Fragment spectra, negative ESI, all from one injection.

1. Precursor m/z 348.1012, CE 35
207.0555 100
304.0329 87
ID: [M-H]- of C16H19N3O4S; a weak lead is Ampicillin, CC1(C)SC2C(NC(=O)C(N)c3ccccc3)C(=O)N2C1C(=O)O or something close to it. This scan alone may not settle the call. RT 41.0 min.
Candidates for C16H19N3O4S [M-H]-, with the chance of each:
Ampicillin, CC1(C)SC2C(NC(=O)C(N)c3ccccc3)C(=O)N2C1C(=O)O (0.68)
Penicillin T, CC1(C)SC2C(NC(=O)Cc3ccc(N)cc3)C(=O)N2C1C(=O)O (0.03)
none of these (0.29)

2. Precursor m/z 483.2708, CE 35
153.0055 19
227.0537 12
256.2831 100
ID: Best ion formula, uncertain: C22H44O9P-. This scan alone may not settle the call. Some main peaks are unassigned, so the spectrum may be mixed. RT 41.1 min.

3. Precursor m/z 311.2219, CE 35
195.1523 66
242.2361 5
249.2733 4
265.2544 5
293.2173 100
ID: The ion is C18H31O4-. This scan alone may not settle the call. Some main peaks are unassigned, so the spectrum may be mixed. RT 41.1 min.

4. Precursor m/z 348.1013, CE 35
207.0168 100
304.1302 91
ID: [M-H]- of C16H19N3O4S; a weak lead is Ampicillin, CC1(C)SC2C(NC(=O)C(N)c3ccccc3)C(=O)N2C1C(=O)O or something close to it. This scan alone may not settle the call. RT 41.1 min.
Candidates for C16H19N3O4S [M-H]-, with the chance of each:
Ampicillin, CC1(C)SC2C(NC(=O)C(N)c3ccccc3)C(=O)N2C1C(=O)O (0.68)
Penicillin T, CC1(C)SC2C(NC(=O)Cc3ccc(N)cc3)C(=O)N2C1C(=O)O (0.03)
none of these (0.29)

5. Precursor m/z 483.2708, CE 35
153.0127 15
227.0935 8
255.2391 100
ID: Best ion formula, uncertain: C22H44O9P-. This scan alone may not settle the call. Some main peaks are unassigned, so the spectrum may be mixed. RT 41.0 min.

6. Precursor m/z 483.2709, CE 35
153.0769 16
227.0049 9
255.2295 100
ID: Best ion formula, uncertain: C22H44O9P-. Some main peaks are unassigned, so the spectrum may be mixed. RT 41.1 min.

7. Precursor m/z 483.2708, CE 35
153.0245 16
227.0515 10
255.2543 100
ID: Best ion formula, uncertain: C22H44O9P-. This scan alone may not settle the call. Some main peaks are unassigned, so the spectrum may be mixed. RT 41.1 min.

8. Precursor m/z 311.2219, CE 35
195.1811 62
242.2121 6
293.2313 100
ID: Best ion formula, uncertain: C18H31O4-. This scan alone may not settle the call. Some main peaks are unassigned, so the spectrum may be mixed. RT 41.1 min.

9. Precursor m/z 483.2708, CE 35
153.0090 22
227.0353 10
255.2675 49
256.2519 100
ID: Best ion formula, uncertain: C22H44O9P-. This scan alone may not settle the call. Some main peaks are unassigned, so the spectrum may be mixed. RT 41.0 min.

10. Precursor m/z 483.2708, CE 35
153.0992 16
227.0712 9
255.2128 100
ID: Tentatively the lipid LPG 16:0 (C22H45O9P, [M-H]-). This scan alone may not settle the call. RT 41.1 min.

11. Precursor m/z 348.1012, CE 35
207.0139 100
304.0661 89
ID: [M-H]- of C16H19N3O4S; a weak lead is Ampicillin, CC1(C)SC2C(NC(=O)C(N)c3ccccc3)C(=O)N2C1C(=O)O or something close to it. This scan alone may not settle the call. RT 41.1 min.
Candidates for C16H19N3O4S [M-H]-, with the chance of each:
Ampicillin, CC1(C)SC2C(NC(=O)C(N)c3ccccc3)C(=O)N2C1C(=O)O (0.68)
Penicillin T, CC1(C)SC2C(NC(=O)Cc3ccc(N)cc3)C(=O)N2C1C(=O)O (0.03)
none of these (0.29)

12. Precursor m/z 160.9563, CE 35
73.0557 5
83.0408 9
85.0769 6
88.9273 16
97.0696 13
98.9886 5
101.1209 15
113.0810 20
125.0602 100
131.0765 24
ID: The ion is C6H3Cl2O-. May be an in-source fragment. Some main peaks are unassigned, so the spectrum may be mixed. RT 41.0 min.

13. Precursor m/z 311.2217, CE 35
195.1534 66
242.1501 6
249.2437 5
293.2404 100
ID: Best ion formula, uncertain: C18H31O4-. This scan alone may not settle the call. Some main peaks are unassigned, so the spectrum may be mixed. RT 41.1 min.

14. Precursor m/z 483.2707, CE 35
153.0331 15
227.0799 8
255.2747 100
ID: Best ion formula, uncertain: C22H44O9P-. This scan alone may not settle the call. Some main peaks are unassigned, so the spectrum may be mixed. RT 41.1 min.

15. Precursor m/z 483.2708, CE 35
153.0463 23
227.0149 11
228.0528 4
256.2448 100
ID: Best ion formula, uncertain: C22H44O9P-. This scan alone may not settle the call. Some main peaks are unassigned, so the spectrum may be mixed. RT 41.0 min.

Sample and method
Listed for the study as a whole: Jatropha curcas, blank sample
Acquired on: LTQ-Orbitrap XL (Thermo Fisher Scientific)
Sample metadata: dev stage: stage 2; isolate: KDRI2022_SE15_JC0002; tissue: fruit
Dataset: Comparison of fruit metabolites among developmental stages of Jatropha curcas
